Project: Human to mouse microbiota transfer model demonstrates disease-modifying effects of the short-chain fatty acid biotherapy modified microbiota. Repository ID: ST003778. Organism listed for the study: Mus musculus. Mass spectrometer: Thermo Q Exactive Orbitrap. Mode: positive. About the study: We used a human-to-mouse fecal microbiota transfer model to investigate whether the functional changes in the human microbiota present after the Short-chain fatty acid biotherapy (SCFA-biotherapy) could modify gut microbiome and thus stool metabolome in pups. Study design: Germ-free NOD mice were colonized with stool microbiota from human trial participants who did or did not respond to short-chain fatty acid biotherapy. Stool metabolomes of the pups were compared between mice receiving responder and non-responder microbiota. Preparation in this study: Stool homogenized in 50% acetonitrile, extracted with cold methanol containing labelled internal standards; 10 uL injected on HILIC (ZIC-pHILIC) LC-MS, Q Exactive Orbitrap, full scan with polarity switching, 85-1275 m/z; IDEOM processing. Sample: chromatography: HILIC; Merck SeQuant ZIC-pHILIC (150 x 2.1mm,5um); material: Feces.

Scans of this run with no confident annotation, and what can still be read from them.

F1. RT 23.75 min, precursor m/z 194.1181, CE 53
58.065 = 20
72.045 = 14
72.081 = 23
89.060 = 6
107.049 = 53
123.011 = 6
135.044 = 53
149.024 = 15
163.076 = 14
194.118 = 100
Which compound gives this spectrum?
C11H16NO2+; most likely C11H15NO2 as [M+H]+. No structure assigned.
Structure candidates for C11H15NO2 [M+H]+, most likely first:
- 14% 3,4-Methylenedioxy-N-methylamphetamine (MDMA), CNC(C)Cc1ccc2c(c1)OCO2
- 86% other
Fragment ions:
- 58.065 C3H8N+
- 72.045 C3H6NO+
- 72.081 C4H10N+
- 107.049 C7H7O+
- 135.044 C8H7O2+
- 163.076 C10H11O2+
- 194.118 C11H16NO2+ (precursor)

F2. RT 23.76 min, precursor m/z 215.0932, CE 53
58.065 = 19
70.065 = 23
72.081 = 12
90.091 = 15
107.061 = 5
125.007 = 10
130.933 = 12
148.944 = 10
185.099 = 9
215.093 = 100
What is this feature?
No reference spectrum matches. Formula: undetermined. By mass alone: 107.061 C6H7N2+, 72.081 C4H10N+, 70.065 C4H8N+, 58.065 C3H8N+. Possible markers: 70.065 (proline immonium). The spectrum may be mixed.

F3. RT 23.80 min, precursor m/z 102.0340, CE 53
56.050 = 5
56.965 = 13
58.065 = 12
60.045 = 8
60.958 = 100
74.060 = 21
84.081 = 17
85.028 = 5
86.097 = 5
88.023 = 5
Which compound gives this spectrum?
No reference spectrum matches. Formula: undetermined. The spectrum may be mixed.

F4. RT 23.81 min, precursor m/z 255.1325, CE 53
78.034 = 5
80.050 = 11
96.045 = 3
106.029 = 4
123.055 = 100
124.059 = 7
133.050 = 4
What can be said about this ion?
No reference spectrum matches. Formula: undetermined. By mass alone: 123.055 C6H7N2O+, 80.050 C5H6N+. The spectrum may be mixed.

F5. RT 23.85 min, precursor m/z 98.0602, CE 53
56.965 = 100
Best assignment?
The ion is C5H8NO+. Possibly formed in the source. Some main peaks are unassigned, so the spectrum may be mixed. The spectrum may be mixed.

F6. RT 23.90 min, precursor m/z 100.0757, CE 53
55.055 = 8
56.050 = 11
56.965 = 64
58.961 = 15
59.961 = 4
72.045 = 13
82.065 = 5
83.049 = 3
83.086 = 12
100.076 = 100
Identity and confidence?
The ion is C5H10NO+. The spectrum may be mixed.

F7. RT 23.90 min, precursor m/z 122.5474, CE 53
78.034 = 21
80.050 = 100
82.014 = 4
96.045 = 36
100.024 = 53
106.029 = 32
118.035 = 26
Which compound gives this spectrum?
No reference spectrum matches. Formula: undetermined. The spectrum may be mixed.

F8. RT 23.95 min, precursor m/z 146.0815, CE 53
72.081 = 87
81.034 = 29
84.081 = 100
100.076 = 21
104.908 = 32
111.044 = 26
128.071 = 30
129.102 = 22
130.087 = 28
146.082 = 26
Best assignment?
Tentative composition C6H12NO3+. The spectrum may be mixed.
Fragment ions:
- 72.081 C4H10N+
- 81.034 C5H5O+
- 84.081 C5H10N+
- 100.076 C5H10NO+
- 111.044 C6H7O2+
- 128.071 C6H10NO2+
- 146.082 C6H12NO3+ (precursor)

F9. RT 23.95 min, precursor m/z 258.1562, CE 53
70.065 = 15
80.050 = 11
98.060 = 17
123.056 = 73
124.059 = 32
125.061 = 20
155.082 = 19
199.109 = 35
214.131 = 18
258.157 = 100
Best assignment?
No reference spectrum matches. Candidate ion formulas, none certain: C10H20N5O3+ (score 0.84, explains 82%). Top candidate: [M+H]+ of C10H19N5O3. If C10H20N5O3+: fragment formulas: 214.131 C8H16N5O2+, 199.109 C9H15N2O3+, 155.082 C7H11N2O2+, 123.056 C6H7N2O+, 98.060 C5H8NO+, 80.050 C5H6N+, 70.065 C4H8N+.

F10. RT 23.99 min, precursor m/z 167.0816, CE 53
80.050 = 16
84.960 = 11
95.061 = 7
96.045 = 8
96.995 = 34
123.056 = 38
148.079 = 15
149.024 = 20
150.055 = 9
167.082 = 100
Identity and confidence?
Tentative composition C8H11N2O2+.

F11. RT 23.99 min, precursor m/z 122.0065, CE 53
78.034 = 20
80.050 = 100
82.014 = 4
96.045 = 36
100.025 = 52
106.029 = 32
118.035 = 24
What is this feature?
Probably not a sample metabolite as such: magnesium adduct ion, MgC2H5NO2Na+. The spectrum may be mixed.

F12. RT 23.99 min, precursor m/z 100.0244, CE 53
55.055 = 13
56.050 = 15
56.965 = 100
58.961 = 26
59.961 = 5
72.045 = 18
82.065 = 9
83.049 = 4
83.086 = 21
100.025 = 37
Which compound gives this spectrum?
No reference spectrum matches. Formula: undetermined. The spectrum may be mixed.

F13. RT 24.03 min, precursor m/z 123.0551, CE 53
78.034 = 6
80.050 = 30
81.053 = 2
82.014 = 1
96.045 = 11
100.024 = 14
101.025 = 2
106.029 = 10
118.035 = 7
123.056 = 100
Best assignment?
[M+H]+ of C6H6N2O; a weak lead is Nicotinamide, NC(=O)c1cccnc1 or something close to it. Class: Pyridines and derivatives.
Structure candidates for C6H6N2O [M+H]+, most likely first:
- 44% Nicotinamide, NC(=O)c1cccnc1
- 4% Isonicotinamide, NC(=O)c1ccncc1
- 52% other
Fragment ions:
- 78.034 C5H4N+
- 80.050 C5H6N+
- 96.045 C5H6NO+
- 106.029 C6H4NO+
- 123.056 C6H7N2O+ (precursor)

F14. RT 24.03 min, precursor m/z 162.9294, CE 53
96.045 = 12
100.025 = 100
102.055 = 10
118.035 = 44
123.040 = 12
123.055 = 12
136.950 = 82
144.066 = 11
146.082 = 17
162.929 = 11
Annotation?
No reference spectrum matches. Formula: undetermined.

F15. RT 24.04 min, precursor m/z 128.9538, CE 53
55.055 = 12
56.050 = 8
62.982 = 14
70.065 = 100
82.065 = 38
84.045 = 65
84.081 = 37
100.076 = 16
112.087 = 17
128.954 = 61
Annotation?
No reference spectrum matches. Formula: undetermined.
